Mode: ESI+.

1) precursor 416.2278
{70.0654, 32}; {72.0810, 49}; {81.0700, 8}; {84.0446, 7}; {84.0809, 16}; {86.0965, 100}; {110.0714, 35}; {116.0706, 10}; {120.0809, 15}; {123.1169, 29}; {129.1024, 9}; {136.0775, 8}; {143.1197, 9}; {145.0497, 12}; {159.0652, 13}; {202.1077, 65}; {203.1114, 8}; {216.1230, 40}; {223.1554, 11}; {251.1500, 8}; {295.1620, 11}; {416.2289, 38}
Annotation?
C21H30N5O4+; most likely C21H29N5O4 as [M+H]+. No structure assigned. A better scan would help confirm this. Eluted at 136 s.
Peak assignments: 70.0654 C4H8N+; 72.0810 C4H10N+; 81.0700 C6H9+; 84.0446 C4H6NO+; 84.0809 C5H10N+; 86.0965 C5H12N+; 110.0714 C5H8N3+; 116.0706 C5H10NO2+; 120.0809 C8H10N+; 123.1169 C9H15+; 129.1024 C6H13N2O+; 145.0497 C6H9O4+; 159.0652 C7H11O4+; 223.1554 C11H19N4O+; 251.1500 C12H19N4O2+; 295.1620 C13H21N5O3+•; 416.2289 precursor

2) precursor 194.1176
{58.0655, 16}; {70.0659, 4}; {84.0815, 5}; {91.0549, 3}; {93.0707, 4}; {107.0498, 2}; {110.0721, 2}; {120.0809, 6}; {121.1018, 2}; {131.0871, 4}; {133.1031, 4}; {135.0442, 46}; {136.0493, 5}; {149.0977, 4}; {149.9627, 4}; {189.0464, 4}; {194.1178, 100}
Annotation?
C11H16NO2+; most likely C11H15NO2 as [M+H]+. No structure assigned. Eluted at 130 s.
Peak assignments: 58.0655 C3H8N+; 70.0659 C4H8N+; 84.0815 C5H10N+; 91.0549 C7H7+; 93.0707 C7H9+; 107.0498 C7H7O+; 120.0809 C8H10N+; 121.1018 C9H13+; 135.0442 C8H7O2+; 194.1178 precursor

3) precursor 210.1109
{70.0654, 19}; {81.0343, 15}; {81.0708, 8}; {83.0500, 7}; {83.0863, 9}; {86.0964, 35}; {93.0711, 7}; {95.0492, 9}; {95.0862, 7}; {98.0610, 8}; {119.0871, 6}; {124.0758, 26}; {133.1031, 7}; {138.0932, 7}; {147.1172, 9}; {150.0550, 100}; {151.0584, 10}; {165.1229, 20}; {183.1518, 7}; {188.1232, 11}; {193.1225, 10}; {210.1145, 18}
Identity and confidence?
C11H16NO3+; most likely C11H15NO3 as [M+H]+. No structure assigned. Eluted at 133 s.
Peak assignments: 70.0654 C4H8N+; 81.0343 C5H5O+; 81.0708 C6H9+; 83.0500 C5H7O+; 83.0863 C6H11+; 86.0964 C5H12N+; 95.0492 C6H7O+; 95.0862 C7H11+; 98.0610 C5H8NO+; 124.0758 C7H10NO+; 150.0550 C8H8NO2+; 210.1145 precursor

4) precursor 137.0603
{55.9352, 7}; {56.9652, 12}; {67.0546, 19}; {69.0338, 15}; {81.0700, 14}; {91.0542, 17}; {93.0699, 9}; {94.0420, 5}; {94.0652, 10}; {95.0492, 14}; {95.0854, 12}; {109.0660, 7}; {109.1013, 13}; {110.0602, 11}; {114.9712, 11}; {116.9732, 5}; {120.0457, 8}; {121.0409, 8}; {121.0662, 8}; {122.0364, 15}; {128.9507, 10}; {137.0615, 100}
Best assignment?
The ion at 69.0338 would be the monomer if this is a proton-bound dimer. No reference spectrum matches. Formula: undetermined. Mass differences fit CO to 109.0660, C2H2O to 95.0492, CO2 to 93.0699, CH2O2 to 91.0542. Low-mass fragments fit 93.0699 C7H9+, 91.0542 C7H7+, 81.0700 C6H9+, 67.0546 C5H7+. Eluted at 134 s.

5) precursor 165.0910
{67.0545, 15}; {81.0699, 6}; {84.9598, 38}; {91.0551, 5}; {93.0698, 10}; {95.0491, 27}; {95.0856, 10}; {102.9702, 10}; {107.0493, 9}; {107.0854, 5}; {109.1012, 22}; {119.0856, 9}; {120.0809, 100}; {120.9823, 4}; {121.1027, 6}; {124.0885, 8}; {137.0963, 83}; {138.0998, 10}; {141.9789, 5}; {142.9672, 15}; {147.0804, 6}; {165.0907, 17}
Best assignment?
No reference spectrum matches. Formula: undetermined. Mass differences fit CO to 137.0963. Low-mass fragments fit 120.0809 C8H10N+, 119.0856 C9H11+, 109.1012 C8H13+, 107.0854 C8H11+, 95.0856 C7H11+, 93.0698 C7H9+, 81.0699 C6H9+, 67.0545 C5H7+. Eluted at 130 s.

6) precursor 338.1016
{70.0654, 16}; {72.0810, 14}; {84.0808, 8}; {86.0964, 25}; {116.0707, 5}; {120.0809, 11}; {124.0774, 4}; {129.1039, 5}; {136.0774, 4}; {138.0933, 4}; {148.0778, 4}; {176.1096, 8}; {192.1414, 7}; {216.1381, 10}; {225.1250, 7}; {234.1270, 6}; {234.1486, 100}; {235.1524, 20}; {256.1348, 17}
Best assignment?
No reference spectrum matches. Formula: undetermined. Low-mass fragments fit 120.0809 C8H10N+, 116.0707 C5H10NO2+, 86.0964 C5H12N+, 84.0808 C5H10N+, 72.0810 C4H10N+, 70.0654 C4H8N+. Eluted at 132 s.

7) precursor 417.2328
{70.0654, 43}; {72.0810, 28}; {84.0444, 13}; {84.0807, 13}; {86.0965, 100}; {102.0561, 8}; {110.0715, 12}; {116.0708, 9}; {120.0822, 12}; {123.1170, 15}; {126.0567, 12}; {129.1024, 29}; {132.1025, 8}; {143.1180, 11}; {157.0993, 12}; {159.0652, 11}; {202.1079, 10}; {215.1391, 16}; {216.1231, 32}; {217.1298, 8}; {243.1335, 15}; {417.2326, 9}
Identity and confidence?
Tentative composition C18H33N4O7+. Eluted at 132 s.
Peak assignments: 70.0654 C4H8N+; 72.0810 C4H10N+; 84.0444 C4H6NO+; 84.0807 C5H10N+; 86.0965 C5H12N+; 102.0561 C4H8NO2+; 110.0715 C5H8N3+; 116.0708 C5H10NO2+; 123.1170 C9H15+; 129.1024 C6H13N2O+; 132.1025 C6H14NO2+; 143.1180 C7H15N2O+; 159.0652 C7H11O4+; 202.1079 C9H16NO4+; 215.1391 C10H19N2O3+; 216.1231 C10H18NO4+; 217.1298 C8H17N4O3+; 243.1335 C11H19N2O4+; 417.2326 precursor

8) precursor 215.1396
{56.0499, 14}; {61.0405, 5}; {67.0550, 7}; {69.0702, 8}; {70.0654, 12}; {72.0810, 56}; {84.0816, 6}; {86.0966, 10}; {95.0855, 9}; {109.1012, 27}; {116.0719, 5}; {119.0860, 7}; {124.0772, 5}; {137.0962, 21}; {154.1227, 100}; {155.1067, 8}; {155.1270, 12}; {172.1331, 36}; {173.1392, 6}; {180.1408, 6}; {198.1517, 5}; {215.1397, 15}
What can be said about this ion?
C10H19N2O3+; most likely C10H18N2O3 as [M+H]+. No structure assigned. A better scan would help confirm this. Eluted at 134 s.
Peak assignments: 56.0499 C3H6N+; 67.0550 C5H7+; 69.0702 C5H9+; 70.0654 C4H8N+; 72.0810 C4H10N+; 84.0816 C5H10N+; 86.0966 C5H12N+; 95.0855 C7H11+; 109.1012 C8H13+; 119.0860 C9H11+; 137.0962 C9H13O+; 154.1227 C9H16NO+; 155.1067 C9H15O2+; 172.1331 C9H18NO2+; 215.1397 precursor
Chance of each structure for C10H18N2O3 [M+H]+: 43% Dethiobiotin, CC1NC(=O)NC1CCCCCC(=O)O; 57% something else

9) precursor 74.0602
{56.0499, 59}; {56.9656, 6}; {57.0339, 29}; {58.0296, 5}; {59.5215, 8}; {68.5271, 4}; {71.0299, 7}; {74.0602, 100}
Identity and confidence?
C3H8NO+; most likely C3H7NO as [M+H]+. No structure assigned. Eluted at 134 s.
Peak assignments: 56.0499 C3H6N+; 57.0339 C3H5O+; 58.0296 C2H4NO+; 74.0602 precursor
Chance of each structure for C3H7NO [M+H]+: 27% Aminoacetone, CC(=O)CN; 4% Propanamide, CCC(N)=O; 3% 3-Aminopropanal, NCCC=O; 66% something else

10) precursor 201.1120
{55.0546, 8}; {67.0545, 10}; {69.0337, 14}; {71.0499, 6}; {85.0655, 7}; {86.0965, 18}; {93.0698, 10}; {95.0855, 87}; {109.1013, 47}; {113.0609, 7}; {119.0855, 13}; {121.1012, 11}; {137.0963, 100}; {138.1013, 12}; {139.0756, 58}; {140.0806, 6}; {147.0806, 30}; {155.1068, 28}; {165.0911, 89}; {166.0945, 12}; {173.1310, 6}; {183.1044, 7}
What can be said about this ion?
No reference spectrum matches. Formula: undetermined. Mass differences fit 2 H2O to 165.0911, CH2O2 to 155.1068, 3 H2O to 147.0806, CH2O2 + H2O to 137.0963. Low-mass fragments fit 121.1012 C9H13+, 109.1013 C8H13+, 95.0855 C7H11+, 93.0698 C7H9+, 85.0655 C5H9O+, 71.0499 C4H7O+, 67.0545 C5H7+, 55.0546 C4H7+. Eluted at 135 s.

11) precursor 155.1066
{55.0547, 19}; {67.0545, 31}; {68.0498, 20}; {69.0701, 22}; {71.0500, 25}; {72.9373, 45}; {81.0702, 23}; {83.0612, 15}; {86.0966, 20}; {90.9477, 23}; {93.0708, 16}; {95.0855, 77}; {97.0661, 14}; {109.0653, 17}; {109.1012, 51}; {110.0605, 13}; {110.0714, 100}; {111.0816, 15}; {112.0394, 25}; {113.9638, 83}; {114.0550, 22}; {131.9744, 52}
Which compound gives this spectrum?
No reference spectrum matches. Formula: undetermined. Mass differences fit CH2O2 to 109.1012, C2H6O to 109.0653, C2H4O2 to 95.0855. Low-mass fragments fit 111.0816 C7H11O+, 110.0605 C6H8NO+, 109.1012 C8H13+, 109.0653 C7H9O+, 95.0855 C7H11+, 93.0708 C7H9+, 86.0966 C5H12N+, 83.0612 C4H7N2+, 81.0702 C6H9+, 71.0500 C4H7O+, 69.0701 C5H9+, 67.0545 C5H7+, 55.0547 C4H7+. Eluted at 133 s.

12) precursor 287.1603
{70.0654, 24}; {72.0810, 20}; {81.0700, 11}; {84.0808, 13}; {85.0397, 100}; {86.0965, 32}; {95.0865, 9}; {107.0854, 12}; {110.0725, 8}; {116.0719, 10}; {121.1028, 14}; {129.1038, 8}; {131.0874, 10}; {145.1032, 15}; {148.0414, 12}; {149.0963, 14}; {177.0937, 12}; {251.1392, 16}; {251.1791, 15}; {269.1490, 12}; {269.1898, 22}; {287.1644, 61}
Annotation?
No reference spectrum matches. Formula candidates: C13H23N2O5+ 0.60. Top candidate: [M+H]+ of C13H22N2O5. Assuming C13H23N2O5+: fragments: 269.1490 C13H21N2O4+, 251.1392 C13H19N2O3+, 149.0963 C10H13O+, 107.0854 C8H11+, 95.0865 C7H11+, 86.0965 C5H12N+, 85.0397 C3H5N2O+, 84.0808 C5H10N+, 81.0700 C6H9+, 72.0810 C4H10N+, 70.0654 C4H8N+. Mass differences fit H2O to 269.1490, 2 H2O to 251.1392, C8H13NO5 to 84.0808. Eluted at 135 s.

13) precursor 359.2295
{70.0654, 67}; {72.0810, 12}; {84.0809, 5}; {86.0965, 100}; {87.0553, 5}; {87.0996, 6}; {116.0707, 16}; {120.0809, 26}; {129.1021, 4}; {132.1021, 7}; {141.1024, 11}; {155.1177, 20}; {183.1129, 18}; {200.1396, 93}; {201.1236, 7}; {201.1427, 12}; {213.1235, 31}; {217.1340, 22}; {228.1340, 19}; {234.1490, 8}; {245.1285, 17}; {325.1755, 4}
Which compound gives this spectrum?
[M+H]+ of C16H30N4O5; a weak lead is Asn-Leu-Ile, CCC(C)C(NC(=O)C(CC(C)C)NC(=O)C(N)CC(N)=O)C(=O)O or something close to it. Likely class: Polypeptides. Eluted at 134 s.
Peak assignments: 70.0654 C4H8N+; 72.0810 C4H10N+; 84.0809 C5H10N+; 86.0965 C5H12N+; 87.0553 C3H7N2O+; 116.0707 C5H10NO2+; 120.0809 C8H10N+; 129.1021 C6H13N2O+; 132.1021 C6H14NO2+; 141.1024 C7H13N2O+; 155.1177 C8H15N2O+; 183.1129 C9H15N2O2+; 200.1396 C9H18N3O2+; 201.1236 C9H17N2O3+; 213.1235 C10H17N2O3+; 217.1340 C13H17N2O+; 228.1340 C10H18N3O3+; 234.1490 C14H20NO2+; 245.1285 C14H17N2O2+

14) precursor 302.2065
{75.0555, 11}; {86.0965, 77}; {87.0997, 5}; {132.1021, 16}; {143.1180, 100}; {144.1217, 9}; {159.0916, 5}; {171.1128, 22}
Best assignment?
[M+H]+ of C14H27N3O4; a weak lead is Gly-Leu-Ile, CCC(C)C(NC(=O)C(CC(C)C)NC(=O)CN)C(=O)O or something close to it. Eluted at 134 s.
Peak assignments: 75.0555 C2H7N2O+; 86.0965 C5H12N+; 132.1021 C6H14NO2+; 143.1180 C7H15N2O+; 159.0916 C10H11N2+; 171.1128 C8H15N2O2+
Chance of each structure for C14H27N3O4 [M+H]+: 17% Gly-Ile-Ile, CCC(C)C(NC(=O)C(NC(=O)CN)C(C)CC)C(=O)O; 5% Gly-Leu-Ile, CCC(C)C(NC(=O)C(CC(C)C)NC(=O)CN)C(=O)O; 4% Gly-Ile-Leu, CCC(C)C(NC(=O)CN)C(=O)NC(CC(C)C)C(=O)O; 74% something else

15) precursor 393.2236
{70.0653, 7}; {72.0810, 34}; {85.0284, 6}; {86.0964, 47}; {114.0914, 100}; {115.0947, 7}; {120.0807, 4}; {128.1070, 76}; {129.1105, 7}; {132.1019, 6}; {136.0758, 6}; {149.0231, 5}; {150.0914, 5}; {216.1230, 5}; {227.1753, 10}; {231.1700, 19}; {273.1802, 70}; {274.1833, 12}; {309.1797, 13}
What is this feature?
C17H33N2O8+; most likely C17H32N2O8 as [M+H]+. No structure assigned. Likely class: Carboxylic acids and derivatives. Eluted at 135 s.
Peak assignments: 70.0653 C4H8N+; 72.0810 C4H10N+; 85.0284 C4H5O2+; 86.0964 C5H12N+; 114.0914 C6H12NO+; 120.0807 C8H10N+; 128.1070 C7H14NO+; 132.1019 C6H14NO2+; 136.0758 C8H10NO+; 149.0231 C8H5O3+; 150.0914 C9H12NO+; 216.1230 C10H18NO4+; 227.1753 C12H23N2O2+; 231.1700 C11H23N2O3+; 273.1802 C13H25N2O4+; 309.1797 C16H25N2O4+

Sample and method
Organism: Mus musculus
MS platform: Q-Exactive
Preparation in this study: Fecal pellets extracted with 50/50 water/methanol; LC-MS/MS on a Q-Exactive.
Material: feces
Latitude and longitude as deposited: 32.84 N, 117.26 W
Treatment: room air control
Genotype: LDLR knockout
Extract: 50/50 water/methanol
Cage: 3
Setting: On counter
Medium: high-fat diet
Time: collection 15
Dose: 8 weeks
Study: Mouse Fecal Metabolites
Repository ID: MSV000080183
